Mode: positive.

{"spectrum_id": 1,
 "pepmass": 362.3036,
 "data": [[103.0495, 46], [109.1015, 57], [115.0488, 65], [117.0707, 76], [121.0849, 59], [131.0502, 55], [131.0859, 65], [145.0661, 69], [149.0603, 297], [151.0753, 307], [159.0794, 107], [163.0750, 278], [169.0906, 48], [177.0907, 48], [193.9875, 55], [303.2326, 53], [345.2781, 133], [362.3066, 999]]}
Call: Fragments with one fitting formula: 131.0859 C10H11+, 121.0849 C5H13O3+, 115.0488 C4H7N2O2+, 109.1015 C8H13+. Formula: undetermined. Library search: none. tR 4.4 min.

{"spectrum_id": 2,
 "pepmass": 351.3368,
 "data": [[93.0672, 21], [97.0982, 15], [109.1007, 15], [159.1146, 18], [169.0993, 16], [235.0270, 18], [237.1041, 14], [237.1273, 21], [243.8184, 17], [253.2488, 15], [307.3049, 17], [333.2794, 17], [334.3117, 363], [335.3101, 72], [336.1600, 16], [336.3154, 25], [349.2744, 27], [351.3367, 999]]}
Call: Ion formula C22H43N2O+; adduct and structure open. tR 4.5 min.

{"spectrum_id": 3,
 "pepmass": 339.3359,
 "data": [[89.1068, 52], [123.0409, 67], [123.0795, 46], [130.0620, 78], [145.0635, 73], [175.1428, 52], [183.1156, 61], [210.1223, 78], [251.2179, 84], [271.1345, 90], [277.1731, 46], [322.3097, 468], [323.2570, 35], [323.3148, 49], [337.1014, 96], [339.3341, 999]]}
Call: A weak lead: FA 17:1 amide of putrescine, C21H42N2O, [M+H]+. tR 4.6 min.

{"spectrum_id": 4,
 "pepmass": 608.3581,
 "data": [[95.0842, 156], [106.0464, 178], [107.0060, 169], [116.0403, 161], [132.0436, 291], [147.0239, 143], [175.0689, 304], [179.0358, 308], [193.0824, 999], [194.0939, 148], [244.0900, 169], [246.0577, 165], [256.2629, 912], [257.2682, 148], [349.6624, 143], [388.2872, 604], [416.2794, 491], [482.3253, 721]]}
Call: Formula: undetermined. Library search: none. tR 4.6 min.

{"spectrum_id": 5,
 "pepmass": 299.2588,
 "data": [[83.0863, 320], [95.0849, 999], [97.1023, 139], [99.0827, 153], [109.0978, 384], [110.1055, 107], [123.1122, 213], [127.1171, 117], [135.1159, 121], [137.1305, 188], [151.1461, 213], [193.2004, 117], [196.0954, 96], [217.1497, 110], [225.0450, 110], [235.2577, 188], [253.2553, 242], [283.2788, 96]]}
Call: Ion C18H35O3+, likely [M+H]+ of C18H34O3; structure open. tR 4.7 min.

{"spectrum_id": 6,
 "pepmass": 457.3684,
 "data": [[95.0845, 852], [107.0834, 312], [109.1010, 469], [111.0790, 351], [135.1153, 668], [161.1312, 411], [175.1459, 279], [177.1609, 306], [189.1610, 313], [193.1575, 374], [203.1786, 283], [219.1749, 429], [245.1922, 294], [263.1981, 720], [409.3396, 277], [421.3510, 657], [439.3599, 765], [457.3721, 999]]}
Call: Fragments with one fitting formula: 161.1312 C12H17+, 109.1010 C8H13+, 95.0845 C7H11+. Formula: undetermined. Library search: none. tR 4.7 min.

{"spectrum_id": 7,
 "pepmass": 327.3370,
 "data": [[87.1054, 19], [88.0354, 27], [89.0713, 30, "C3H9N2O+"], [108.9556, 26], [131.0026, 21], [133.0758, 21], [249.1415, 23], [278.1852, 23], [285.2810, 51], [298.9373, 21], [304.7010, 45], [308.3079, 19], [310.3087, 385, "C20H40NO+ (NH3 lost)"], [311.3092, 100], [312.3070, 27], [317.7001, 22], [325.3736, 28], [327.3372, 999, "precursor"]]}
Call: Ion C20H43N2O+, likely [M+H]+ of C20H42N2O; structure open. tR 4.8 min.
Chance of each structure for C20H42N2O [M+H]+: N-(2-aminoethyl)octadecanamide, CCCCCCCCCCCCCCCCCC(=O)NCCN, p=0.30; palmitoylputrescine, CCCCCCCCCCCCCCCC(=O)NCCCCN, p=0.05; CCCCCCCCCCCCCCCCC(=O)NCCCN (in silico), p=0.04; other, p=0.61

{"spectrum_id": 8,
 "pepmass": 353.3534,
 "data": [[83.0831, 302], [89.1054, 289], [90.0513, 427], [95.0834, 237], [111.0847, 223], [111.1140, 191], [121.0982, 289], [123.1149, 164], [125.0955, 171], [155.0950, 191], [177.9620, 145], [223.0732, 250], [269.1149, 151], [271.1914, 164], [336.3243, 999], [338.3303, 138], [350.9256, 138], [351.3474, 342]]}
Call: A weak lead: FA 18:1 amide of putrescine, C22H44N2O, [M+H]+. tR 4.9 min.

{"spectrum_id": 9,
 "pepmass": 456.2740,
 "data": [[95.0846, 77, "C7H11+"], [130.0653, 63, "C9H8N+"], [133.0955, 74], [137.0452, 71, "C7H7NO2+•"], [160.9874, 80, "C3H6NaO4S+"], [164.9932, 60], [166.0502, 63], [218.0396, 66], [221.0904, 58], [231.0817, 91], [285.8171, 58], [301.1641, 63], [303.1953, 63, "C16H31O3S+"], [335.1436, 82], [386.2345, 55, "C20H36NO4S+ (C2H7NaO lost)"], [387.2486, 99], [454.3519, 55], [456.2754, 999, "precursor"]]}
Call: Tentatively CCCCCCCCCCCCCCCC(=O)NC(CSCC(O)CO)C(=O)O or a related isomer (C22H43NO5S, [M+Na]+). Likely class: Carboxylic acids and derivatives. This ion alone may not settle the call. tR 5.3 min.

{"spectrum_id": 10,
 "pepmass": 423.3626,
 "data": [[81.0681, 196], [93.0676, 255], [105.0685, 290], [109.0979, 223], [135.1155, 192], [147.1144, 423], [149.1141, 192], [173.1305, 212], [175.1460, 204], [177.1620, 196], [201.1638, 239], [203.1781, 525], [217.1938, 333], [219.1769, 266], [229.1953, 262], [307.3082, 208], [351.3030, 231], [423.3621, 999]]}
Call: Best ion formula, uncertain: C30H47O+. Some main peaks are unassigned, so the spectrum may be mixed. tR 5.6 min.

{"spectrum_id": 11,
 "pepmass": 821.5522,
 "data": [[119.0880, 40], [147.1175, 47], [213.1616, 25], [223.1447, 27], [225.1787, 24], [228.1462, 21], [254.2064, 32], [355.2708, 67], [356.2665, 84], [357.2783, 46, "C24H37O2+"], [413.2122, 33], [413.2687, 113, "C26H37O4+"], [431.2773, 214], [432.2822, 75], [538.2173, 21], [764.5638, 34], [819.5408, 21], [821.5535, 999, "precursor"]]}
Call: Ion C48H78NaO9+, likely [M+Na]+ of C48H78O9; structure open. This ion alone may not settle the call. tR 5.8 min.

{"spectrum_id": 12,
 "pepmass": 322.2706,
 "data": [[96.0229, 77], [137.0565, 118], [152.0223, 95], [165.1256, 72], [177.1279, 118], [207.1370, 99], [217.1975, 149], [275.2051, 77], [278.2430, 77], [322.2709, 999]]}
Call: Ion formula C18H37NNaO2+; adduct and structure open. This ion alone may not settle the call. tR 5.8 min.

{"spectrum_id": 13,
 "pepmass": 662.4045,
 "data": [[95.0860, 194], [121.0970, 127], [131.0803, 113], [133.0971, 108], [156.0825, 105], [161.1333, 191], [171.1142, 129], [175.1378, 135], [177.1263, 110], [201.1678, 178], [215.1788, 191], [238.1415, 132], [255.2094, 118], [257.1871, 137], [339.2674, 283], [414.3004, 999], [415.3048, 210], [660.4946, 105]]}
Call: Fragments with one fitting formula: 131.0803 C5H11N2O2+, 95.0860 C7H11+. Formula: undetermined. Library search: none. tR 6.0 min.

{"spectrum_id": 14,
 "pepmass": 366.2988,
 "data": [[98.0576, 209], [104.0703, 100, "C4H10NO2+"], [105.0754, 150], [106.0702, 79], [131.0011, 138], [150.9548, 84], [163.0717, 109], [208.1760, 96], [222.1814, 88], [242.1208, 121], [265.2386, 84], [306.2787, 999, "C20H36NO+ (C2H4O2 lost)"], [307.2529, 54], [319.2068, 46], [324.2949, 88], [342.1794, 146]]}
Call: Best ion formula, uncertain: C22H40NO3+. tR 6.2 min.

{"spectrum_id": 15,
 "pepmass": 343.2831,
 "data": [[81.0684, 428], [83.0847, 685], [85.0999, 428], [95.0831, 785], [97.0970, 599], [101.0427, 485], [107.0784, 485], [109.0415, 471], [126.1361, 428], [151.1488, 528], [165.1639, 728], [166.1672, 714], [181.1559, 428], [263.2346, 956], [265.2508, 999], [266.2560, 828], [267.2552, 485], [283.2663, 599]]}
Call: Best ion formula, uncertain: C20H39O4+. Some main peaks are unassigned, so the spectrum may be mixed. tR 6.5 min.

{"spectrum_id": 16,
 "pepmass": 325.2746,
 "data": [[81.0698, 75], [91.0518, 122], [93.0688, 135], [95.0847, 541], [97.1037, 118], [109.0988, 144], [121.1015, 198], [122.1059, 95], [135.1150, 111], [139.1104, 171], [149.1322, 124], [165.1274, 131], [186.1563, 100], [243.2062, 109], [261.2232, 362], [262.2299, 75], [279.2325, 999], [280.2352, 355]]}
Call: Best ion formula, uncertain: C20H37O3+. This scan alone may not settle the call. tR 6.6 min.

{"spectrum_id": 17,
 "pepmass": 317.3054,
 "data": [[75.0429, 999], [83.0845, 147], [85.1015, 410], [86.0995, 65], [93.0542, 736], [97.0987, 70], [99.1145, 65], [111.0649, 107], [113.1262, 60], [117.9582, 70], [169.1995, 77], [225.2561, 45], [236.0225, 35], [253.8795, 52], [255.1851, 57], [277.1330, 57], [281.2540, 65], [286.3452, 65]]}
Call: Ranked ion formulas (unconfirmed): C19H41O3+ 0.56. The first would be C19H40O3 as [M+H]+. If C19H41O3+: main product ions: 225.2561 C16H33+, 93.0542 C3H9O3+, 85.1015 C6H13+, 83.0845 C6H11+, 75.0429 C3H7O2+. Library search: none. tR 6.8 min.

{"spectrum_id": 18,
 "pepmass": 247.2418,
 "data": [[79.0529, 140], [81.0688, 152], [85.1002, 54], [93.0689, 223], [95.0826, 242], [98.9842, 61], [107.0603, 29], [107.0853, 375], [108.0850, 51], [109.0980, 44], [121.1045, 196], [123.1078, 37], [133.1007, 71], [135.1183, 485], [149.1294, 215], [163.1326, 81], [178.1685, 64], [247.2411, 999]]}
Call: Ion formula C18H31+; adduct and structure open. This ion alone may not settle the call. tR 6.9 min.

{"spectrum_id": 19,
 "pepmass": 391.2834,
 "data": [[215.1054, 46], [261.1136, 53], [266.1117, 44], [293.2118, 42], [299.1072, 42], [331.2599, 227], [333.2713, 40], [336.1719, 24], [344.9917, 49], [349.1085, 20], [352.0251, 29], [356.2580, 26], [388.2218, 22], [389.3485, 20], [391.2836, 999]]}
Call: Best ion formula, uncertain: C24H39O4+. tR 7.4 min.

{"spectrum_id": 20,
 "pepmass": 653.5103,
 "data": [[81.0684, 38], [145.1008, 55, "C11H13+"], [147.1158, 41, "C11H15+"], [157.0936, 38], [159.1151, 42, "C12H15+"], [199.1427, 40], [225.1626, 50, "C17H21+"], [245.1525, 108, "C16H21O2+"], [337.2543, 82], [353.2440, 181], [355.2615, 999, "C24H35O2+"], [356.2635, 314], [357.2789, 84, "C24H37O2+"], [371.2583, 47, "C24H35O3+"], [373.2769, 67], [374.2742, 47], [635.5081, 90], [653.5093, 61, "precursor"]]}
Call: Ion C40H70NaO5+, likely [M+Na]+ of C40H70O5; structure open. tR 7.7 min.
Chance of each structure for C40H70O5 [M+Na]+: CCCCCCCCCCCCCCCC(=O)OC1CCC2(C)C(C1)CC(O)C1C2CC(O)C2(C)C(C(C)CCC=O)CCC12 (in silico), p=0.12; other, p=0.88

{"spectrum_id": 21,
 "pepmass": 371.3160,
 "data": [[81.0730, 293], [83.0851, 322, "C6H11+"], [95.0845, 337, "C7H11+"], [97.0639, 214, "C6H9O+"], [121.1018, 174], [125.0955, 264, "C8H13O+"], [135.1180, 279], [139.1072, 145], [149.1289, 203], [151.1463, 195, "C11H19+"], [163.1482, 195, "C12H19+"], [165.1629, 214, "C12H21+"], [213.1844, 192, "C13H25O2+"], [227.1983, 156, "C14H27O2+"], [247.2410, 912], [265.2508, 470, "C18H33O+"], [311.2950, 999], [312.3022, 243]]}
Call: Best ion formula, uncertain: C22H43O4+. tR 7.8 min.

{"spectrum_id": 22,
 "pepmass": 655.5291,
 "data": [[93.0681, 49, "C7H9+"], [133.0997, 52, "C10H13+"], [145.0977, 50], [147.1167, 68, "C11H15+"], [159.1191, 58], [161.1348, 55], [175.1452, 47], [199.1427, 47], [213.1598, 81], [283.2613, 46, "C18H35O2+"], [319.2456, 104, "C17H35O5+"], [337.2479, 81, "C24H33O+"], [353.2401, 58], [355.2630, 999, "C24H35O2+"], [356.2627, 264], [357.2795, 137], [373.2694, 126, "C24H37O3+"], [374.2753, 55]]}
Call: Likely CCCCCC=CCC=CCCCCCCCC(=O)OC1CCC2(C)C(CCC3C2CC(O)C2(C)C(C(C)CCC(=O)O)CCC32)C1 or a close isomer (C42H70O5, [M+H]+). Likely class: Steroids and steroid derivatives. tR 8.1 min.

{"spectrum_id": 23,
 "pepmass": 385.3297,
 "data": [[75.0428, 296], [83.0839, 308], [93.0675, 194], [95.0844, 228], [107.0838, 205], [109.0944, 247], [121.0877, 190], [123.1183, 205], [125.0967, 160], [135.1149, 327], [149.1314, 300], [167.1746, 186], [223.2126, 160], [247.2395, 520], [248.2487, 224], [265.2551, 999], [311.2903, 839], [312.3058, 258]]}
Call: Best ion formula, uncertain: C23H45O4+. tR 8.1 min.

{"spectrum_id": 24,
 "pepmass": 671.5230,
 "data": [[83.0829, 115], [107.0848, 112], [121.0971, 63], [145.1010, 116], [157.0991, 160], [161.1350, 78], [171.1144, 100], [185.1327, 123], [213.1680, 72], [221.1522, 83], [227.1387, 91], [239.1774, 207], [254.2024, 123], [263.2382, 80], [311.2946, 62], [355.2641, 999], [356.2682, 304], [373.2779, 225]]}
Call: Ion formula C42H71O6+; adduct and structure open. This scan alone may not settle the call. tR 8.2 min.

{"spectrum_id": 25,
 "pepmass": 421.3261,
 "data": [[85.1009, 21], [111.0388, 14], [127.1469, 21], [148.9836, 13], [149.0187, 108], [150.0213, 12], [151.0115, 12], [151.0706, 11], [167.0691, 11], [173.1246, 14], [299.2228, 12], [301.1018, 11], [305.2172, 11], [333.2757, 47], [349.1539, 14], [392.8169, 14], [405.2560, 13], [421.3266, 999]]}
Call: Best ion formula, uncertain: C24H46NaO4+. This ion alone may not settle the call. tR 8.3 min.

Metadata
Source: Homo sapiens
MS platform: maXis
Extract: methanol-water (1:1)
Material: feces
Clinical group: healthy
Method: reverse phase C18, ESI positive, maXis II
Study: twin study
Accession: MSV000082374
